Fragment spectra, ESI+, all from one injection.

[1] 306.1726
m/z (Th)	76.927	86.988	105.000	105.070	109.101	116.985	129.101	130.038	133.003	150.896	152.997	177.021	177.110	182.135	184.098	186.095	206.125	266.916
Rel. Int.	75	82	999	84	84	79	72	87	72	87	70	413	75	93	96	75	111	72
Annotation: Best ion formula, uncertain: C14H28NO4S+. This scan alone may not settle the call. (p = 0.76). Retention 3.9 min.
Peaks: 186.095 = C9H16NOS+ | 177.021 = C6H9O4S+ | 109.101 = C8H13+ | 105.070 = C8H9+ | 105.000 = C3H5O2S+

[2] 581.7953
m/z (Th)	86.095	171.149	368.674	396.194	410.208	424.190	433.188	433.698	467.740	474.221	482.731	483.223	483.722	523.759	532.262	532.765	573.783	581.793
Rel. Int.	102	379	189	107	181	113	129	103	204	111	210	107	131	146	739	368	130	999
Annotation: By mass alone: 171.149 C9H19N2O+, 86.095 C5H12N+. Retention 3.1 min.

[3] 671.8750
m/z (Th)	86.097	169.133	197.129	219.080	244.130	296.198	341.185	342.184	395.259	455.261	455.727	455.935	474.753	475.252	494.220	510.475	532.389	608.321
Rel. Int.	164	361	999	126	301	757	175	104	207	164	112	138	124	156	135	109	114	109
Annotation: By mass alone: 86.097 C5H12N+. Often a marker: 86.097 (leucine or isoleucine immonium); isomers are possible. Retention 3.4 min.

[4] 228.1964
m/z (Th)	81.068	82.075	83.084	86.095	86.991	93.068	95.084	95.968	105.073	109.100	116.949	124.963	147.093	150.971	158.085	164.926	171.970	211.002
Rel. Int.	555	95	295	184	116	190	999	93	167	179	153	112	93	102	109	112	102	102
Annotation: Ion formula C13H26NO2+; adduct and structure open. Some main peaks are unassigned, so the spectrum may be mixed. Retention 4.5 min.

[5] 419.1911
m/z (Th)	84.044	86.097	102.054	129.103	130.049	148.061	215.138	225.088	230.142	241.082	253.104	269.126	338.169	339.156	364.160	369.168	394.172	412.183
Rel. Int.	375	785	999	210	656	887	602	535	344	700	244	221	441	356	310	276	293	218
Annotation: By mass alone: 130.049 C5H8NO3+, 129.103 C6H13N2O+, 102.054 C4H8NO2+, 86.097 C5H12N+, 84.044 C4H6NO+. Often a marker: 86.097 (leucine or isoleucine immonium), 84.044 (glutamate or glutamine fragment); isomers are possible. Retention 1.5 min.

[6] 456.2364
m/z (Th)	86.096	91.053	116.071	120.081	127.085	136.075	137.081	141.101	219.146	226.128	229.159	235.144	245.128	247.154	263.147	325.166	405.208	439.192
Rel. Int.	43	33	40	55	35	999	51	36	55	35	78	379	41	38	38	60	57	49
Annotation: By mass alone: 136.075 C8H10NO+, 120.081 C8H10N+. Often a marker: 136.075 (tyrosine immonium); isomers are possible. Retention 3.1 min.

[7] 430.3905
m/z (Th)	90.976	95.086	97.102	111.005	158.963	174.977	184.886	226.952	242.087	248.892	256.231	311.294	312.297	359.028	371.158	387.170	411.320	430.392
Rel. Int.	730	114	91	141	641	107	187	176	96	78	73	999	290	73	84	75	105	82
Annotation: Ion formula C25H52NO4+; adduct and structure open. This scan alone may not settle the call. Some main peaks are unassigned, so the spectrum may be mixed. Retention 6.4 min.

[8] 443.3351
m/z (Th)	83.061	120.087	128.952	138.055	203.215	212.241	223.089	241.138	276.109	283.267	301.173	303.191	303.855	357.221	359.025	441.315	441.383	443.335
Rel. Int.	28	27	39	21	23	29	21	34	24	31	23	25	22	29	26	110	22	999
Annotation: By mass alone: 138.055 C7H8NO2+. Retention 6.6 min.

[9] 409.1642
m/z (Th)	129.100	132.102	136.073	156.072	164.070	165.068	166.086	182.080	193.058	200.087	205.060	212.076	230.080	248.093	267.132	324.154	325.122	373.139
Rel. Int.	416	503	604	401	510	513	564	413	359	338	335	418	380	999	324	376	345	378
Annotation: Ranked ion formulas (unconfirmed): C16H29N2O8S+ (score 0.12, explains 90%). By mass alone: 132.102 C6H14NO2+. Retention 1.5 min.

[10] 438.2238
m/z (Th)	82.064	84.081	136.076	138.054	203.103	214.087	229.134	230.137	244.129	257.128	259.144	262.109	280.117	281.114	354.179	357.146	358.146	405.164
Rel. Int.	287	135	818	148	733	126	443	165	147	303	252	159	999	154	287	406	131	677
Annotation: Best ion formula, uncertain: C21H32N3O7+. (p = 0.53). Retention 1.5 min.
Peaks: 354.179 = C20H24N3O3+ | 280.117 = C14H18NO5+ | 259.144 = C15H19N2O2+ | 257.128 = C15H17N2O2+ | 244.129 = C10H18N3O4+ | 203.103 = C8H15N2O4+ | 138.054 = C7H8NO2+ | 136.076 = C8H10NO+ | 84.081 = C5H10N+ | 82.064 = C5H8N+

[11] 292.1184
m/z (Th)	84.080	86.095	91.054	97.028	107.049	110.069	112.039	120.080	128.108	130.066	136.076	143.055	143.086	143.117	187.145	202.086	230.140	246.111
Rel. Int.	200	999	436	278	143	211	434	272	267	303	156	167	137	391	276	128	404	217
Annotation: Best ion formula, uncertain: C15H18NO5+. This scan alone may not settle the call. (p = 0.81). Retention 1.2 min.
Peaks: 246.111 = C14H16NO3+ | 202.086 = C12H12NO2+ | 120.080 = C8H10N+ | 112.039 = C5H6NO2+ | 107.049 = C7H7O+ | 97.028 = C5H5O2+ | 91.054 = C7H7+ | 86.095 = C5H12N+ | 84.080 = C5H10N+
Possible structures for C15H17NO5 [M+H]+ (probability): CCC1C(=O)OCc2c1cc1n(c2=O)CCC12OCCO2 12% | other 88%

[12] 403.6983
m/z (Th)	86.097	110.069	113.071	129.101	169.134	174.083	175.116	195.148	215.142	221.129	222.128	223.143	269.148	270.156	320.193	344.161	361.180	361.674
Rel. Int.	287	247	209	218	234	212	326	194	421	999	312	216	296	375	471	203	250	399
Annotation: By mass alone: 169.134 C9H17N2O+, 113.071 C5H9N2O+, 86.097 C5H12N+. Often a marker: 86.097 (leucine or isoleucine immonium); isomers are possible. Retention 1.7 min.

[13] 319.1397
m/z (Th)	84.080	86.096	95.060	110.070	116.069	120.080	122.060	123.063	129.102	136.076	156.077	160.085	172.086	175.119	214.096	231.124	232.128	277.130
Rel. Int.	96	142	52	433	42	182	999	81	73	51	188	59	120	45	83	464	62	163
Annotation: C15H19N4O4+; most likely C15H18N4O4 as [M+H]+. No structure assigned. Class: Carboxylic acids and derivatives. (p = 0.80). Retention 2.3 min.
Peaks: 214.096 = C12H12N3O+ | 172.086 = C10H10N3+ | 156.077 = C6H10N3O2+ | 136.076 = C8H10NO+ | 129.102 = C6H13N2O+ | 122.060 = C7H8NO+ | 120.080 = C8H10N+ | 110.070 = C5H8N3+ | 95.060 = C5H7N2+ | 86.096 = C5H12N+ | 84.080 = C5H10N+

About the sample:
Organism: Cutibacterium acnes
Mass spectrometer: maXis
Strain: Propionibacterium acnes SK182
Extract: methanol
Medium: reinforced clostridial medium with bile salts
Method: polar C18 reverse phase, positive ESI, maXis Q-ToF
Material: bacterial culture
Time: 72 h anaerobic incubation
Study: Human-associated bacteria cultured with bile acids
